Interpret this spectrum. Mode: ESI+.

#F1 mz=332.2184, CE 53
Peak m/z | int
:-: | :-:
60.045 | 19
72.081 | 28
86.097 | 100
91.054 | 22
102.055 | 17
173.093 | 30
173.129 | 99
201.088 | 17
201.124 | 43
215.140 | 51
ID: Tentative composition C15H30N3O5+. The spectrum may be mixed. tR 4.9 min.
Candidates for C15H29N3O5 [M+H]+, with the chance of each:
- Ser-Ile-Ile, CCC(C)C(NC(=O)C(NC(=O)C(N)CO)C(C)CC)C(=O)O (21%)
- Ser-Leu-Ile, CCC(C)C(NC(=O)C(CC(C)C)NC(=O)C(N)CO)C(=O)O (8%)
- Ser-Leu-Leu, CC(C)CC(NC(=O)C(CC(C)C)NC(=O)C(N)CO)C(=O)O (6%)
- Ser-Ile-Leu, CCC(C)C(NC(=O)C(N)CO)C(=O)NC(CC(C)C)C(=O)O (3%)
- not listed (62%)
Peak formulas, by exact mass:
- 60.045: C2H6NO+
- 72.081: C4H10N+
- 86.097: C5H12N+
- 91.054: C7H7+
- 102.055: C4H8NO2+
- 173.093: C7H13N2O3+
- 173.129: C8H17N2O2+
- 201.088: C8H13N2O4+
- 201.124: C9H17N2O3+
- 215.140: C10H19N2O3+

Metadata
Study organism: Mus musculus
MS platform: Thermo Q Exactive Orbitrap
This injection: material: Feces; chromatography: HILIC; Merck SeQuant ZIC-pHILIC (150 x 2.1mm,5um)
Project: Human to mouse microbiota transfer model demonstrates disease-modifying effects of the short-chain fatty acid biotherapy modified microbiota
